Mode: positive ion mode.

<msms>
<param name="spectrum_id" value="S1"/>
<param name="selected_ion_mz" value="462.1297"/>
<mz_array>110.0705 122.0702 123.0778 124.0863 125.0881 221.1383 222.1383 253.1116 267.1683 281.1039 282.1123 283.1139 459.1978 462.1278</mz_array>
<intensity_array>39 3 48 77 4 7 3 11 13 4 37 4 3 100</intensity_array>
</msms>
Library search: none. No confident formula. Small ions: 124.0863 C6H10N3+, 110.0705 C5H8N3+. RT 2.2 min.

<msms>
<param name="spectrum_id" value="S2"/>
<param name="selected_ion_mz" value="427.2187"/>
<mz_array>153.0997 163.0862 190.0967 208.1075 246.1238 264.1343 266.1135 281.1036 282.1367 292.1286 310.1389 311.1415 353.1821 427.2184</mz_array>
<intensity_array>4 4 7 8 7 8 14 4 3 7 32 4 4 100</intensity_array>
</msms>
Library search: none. Tentative formulas, best first: C19H31N4O7+, score 0.22. RT 2.2 min.

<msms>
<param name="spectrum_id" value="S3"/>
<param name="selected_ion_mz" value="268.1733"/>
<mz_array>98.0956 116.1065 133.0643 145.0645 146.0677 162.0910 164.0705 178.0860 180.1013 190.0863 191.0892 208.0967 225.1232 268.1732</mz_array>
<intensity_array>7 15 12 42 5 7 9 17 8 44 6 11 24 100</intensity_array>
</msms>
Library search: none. No confident formula. Small ions: 98.0956 C6H12N+. RT 2.2 min.

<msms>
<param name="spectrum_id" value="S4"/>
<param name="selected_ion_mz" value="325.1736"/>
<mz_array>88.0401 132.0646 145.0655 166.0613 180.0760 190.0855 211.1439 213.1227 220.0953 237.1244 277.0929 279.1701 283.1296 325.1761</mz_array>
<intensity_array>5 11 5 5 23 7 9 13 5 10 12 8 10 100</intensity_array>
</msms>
Tentative composition C16H25N2O5+. This scan alone may not settle the call. Estimated probability 0.69. RT 2.2 min.

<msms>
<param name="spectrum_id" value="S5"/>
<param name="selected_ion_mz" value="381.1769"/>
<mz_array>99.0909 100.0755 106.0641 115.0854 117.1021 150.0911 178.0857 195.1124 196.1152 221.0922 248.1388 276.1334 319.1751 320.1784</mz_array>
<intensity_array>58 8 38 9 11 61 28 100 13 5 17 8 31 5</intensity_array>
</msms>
Tentative composition C17H25N4O6+. This scan alone may not settle the call. Estimated probability 0.65. RT 2.3 min.
Candidates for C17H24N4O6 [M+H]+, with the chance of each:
  O=C1CCC(C(=O)NCC(=O)N2CCCC2C(=O)N2CCCC2C(=O)O)N1 (in silico) 0.12
  something else 0.88

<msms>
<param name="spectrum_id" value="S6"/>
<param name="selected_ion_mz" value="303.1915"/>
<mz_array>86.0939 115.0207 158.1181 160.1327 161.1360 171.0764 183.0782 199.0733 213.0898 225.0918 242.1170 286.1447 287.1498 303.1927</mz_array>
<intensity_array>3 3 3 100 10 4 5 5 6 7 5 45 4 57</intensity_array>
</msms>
C14H27N2O5+; most likely C14H26N2O5 as [M+H]+. No structure assigned. This scan alone may not settle the call. Estimated probability 0.74. RT 2.3 min.

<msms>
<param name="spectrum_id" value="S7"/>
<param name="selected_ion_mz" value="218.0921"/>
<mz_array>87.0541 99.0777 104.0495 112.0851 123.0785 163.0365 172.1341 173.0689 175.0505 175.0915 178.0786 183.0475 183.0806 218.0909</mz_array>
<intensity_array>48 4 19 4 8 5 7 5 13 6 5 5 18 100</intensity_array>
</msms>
Assigned ions: 175.0505 C9H7N2O2+, 104.0495 C7H6N+, 87.0541 C3H7N2O+. Tentative composition C11H12N3O2+. Estimated probability 0.68. RT 2.3 min.
Candidates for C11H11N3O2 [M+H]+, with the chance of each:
  Piroximone, CCc1[nH]c(=O)[nH]c1C(=O)c1ccncc1 0.10
  1-(benzylideneamino)piperazine-2,3-dione, O=C1NCCN(N=Cc2ccccc2)C1=O 0.05
  something else 0.85

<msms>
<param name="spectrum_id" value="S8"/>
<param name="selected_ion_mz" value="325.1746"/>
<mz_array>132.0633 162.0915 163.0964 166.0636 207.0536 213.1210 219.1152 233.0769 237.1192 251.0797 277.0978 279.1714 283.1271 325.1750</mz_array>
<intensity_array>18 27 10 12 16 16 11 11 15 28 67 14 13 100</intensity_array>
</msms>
Tentative composition C16H25N2O5+. This scan alone may not settle the call. RT 2.3 min.

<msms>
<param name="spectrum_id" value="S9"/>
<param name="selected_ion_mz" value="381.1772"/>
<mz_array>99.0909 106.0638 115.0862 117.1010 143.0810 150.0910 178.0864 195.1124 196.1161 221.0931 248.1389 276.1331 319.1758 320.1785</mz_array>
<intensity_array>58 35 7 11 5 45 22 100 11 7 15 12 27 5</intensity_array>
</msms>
Tentative composition C17H25N4O6+. This scan alone may not settle the call. Estimated probability 0.72. RT 2.3 min.
Candidates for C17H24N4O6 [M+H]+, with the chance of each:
  O=C1CCC(C(=O)NCC(=O)N2CCCC2C(=O)N2CCCC2C(=O)O)N1 (in silico) 0.12
  something else 0.88

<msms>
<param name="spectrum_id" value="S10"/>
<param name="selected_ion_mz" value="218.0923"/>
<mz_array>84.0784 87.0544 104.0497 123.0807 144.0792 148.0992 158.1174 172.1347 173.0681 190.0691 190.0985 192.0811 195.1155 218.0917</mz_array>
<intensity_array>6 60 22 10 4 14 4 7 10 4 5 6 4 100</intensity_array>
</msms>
C11H12N3O2+; most likely C11H11N3O2 as [M+H]+. No structure assigned. Estimated probability 0.86. RT 2.4 min.
Candidates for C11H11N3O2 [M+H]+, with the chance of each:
  Piroximone, CCc1[nH]c(=O)[nH]c1C(=O)c1ccncc1 0.10
  1-(benzylideneamino)piperazine-2,3-dione, O=C1NCCN(N=Cc2ccccc2)C1=O 0.07
  something else 0.83

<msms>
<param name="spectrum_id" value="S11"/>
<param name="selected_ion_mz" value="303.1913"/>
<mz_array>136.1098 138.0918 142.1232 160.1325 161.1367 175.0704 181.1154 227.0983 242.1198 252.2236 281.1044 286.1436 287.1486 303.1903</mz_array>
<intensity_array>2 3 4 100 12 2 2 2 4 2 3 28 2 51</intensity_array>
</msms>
C14H27N2O5+; most likely C14H26N2O5 as [M+H]+. No structure assigned. This scan alone may not settle the call. Estimated probability 0.74. RT 2.2 min.

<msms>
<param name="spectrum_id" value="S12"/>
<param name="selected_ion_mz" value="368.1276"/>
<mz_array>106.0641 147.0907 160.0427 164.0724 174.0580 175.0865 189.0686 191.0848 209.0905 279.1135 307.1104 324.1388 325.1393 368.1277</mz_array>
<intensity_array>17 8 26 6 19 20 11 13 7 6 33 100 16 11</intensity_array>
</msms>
Fragments: 324.1388 C15H22N3O3S+, 307.1104 C15H19N2O3S+, 160.0427 C6H10NO2S+. [M+H]+ of C16H21N3O5S; a weak lead is CC1(C)SC(C(NC(=O)C(N)c2ccccc2)C(=O)O)NC1C(=O)O or something close to it. Estimated probability 0.50. RT 2.3 min.
Candidates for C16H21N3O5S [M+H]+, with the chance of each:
  CC1(C)SC(C(NC(=O)C(N)c2ccccc2)C(=O)O)NC1C(=O)O 0.50
  something else 0.50

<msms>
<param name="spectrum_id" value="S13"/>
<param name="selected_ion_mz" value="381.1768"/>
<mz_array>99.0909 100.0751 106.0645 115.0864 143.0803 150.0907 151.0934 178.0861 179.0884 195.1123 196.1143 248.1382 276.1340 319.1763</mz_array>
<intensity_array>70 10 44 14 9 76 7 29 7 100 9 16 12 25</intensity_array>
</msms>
Tentative composition C17H25N4O6+. This scan alone may not settle the call. Estimated probability 0.63. RT 2.3 min.
Candidates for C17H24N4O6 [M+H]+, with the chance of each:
  O=C1CCC(C(=O)NCC(=O)N2CCCC2C(=O)N2CCCC2C(=O)O)N1 (in silico) 0.10
  something else 0.90

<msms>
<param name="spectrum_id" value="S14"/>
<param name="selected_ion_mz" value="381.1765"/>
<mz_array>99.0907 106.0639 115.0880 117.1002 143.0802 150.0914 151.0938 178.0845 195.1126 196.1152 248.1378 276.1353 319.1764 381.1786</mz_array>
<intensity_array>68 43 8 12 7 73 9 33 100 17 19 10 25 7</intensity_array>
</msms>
C17H25N4O6+; most likely C17H24N4O6 as [M+H]+. No structure assigned. This scan alone may not settle the call. Estimated probability 0.86. RT 2.4 min.
Candidates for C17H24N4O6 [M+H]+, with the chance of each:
  O=C1CCC(C(=O)NCC(=O)N2CCCC2C(=O)N2CCCC2C(=O)O)N1 (in silico) 0.15
  something else 0.85

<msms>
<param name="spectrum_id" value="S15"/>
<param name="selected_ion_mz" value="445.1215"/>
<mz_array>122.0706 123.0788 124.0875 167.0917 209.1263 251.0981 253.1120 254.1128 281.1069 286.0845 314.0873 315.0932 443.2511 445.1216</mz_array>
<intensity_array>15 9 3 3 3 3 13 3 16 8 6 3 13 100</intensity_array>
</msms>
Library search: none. No confident formula. Small ions: 122.0706 C6H8N3+. RT 2.3 min.

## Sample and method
Species: Homo sapiens
Instrument: maXis impact HD
Study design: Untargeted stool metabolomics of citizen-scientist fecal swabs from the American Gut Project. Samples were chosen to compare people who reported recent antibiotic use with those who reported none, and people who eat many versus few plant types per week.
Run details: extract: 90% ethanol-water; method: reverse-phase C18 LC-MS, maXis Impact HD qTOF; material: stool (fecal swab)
Project: American Gut Phase 1 - Metabolomics
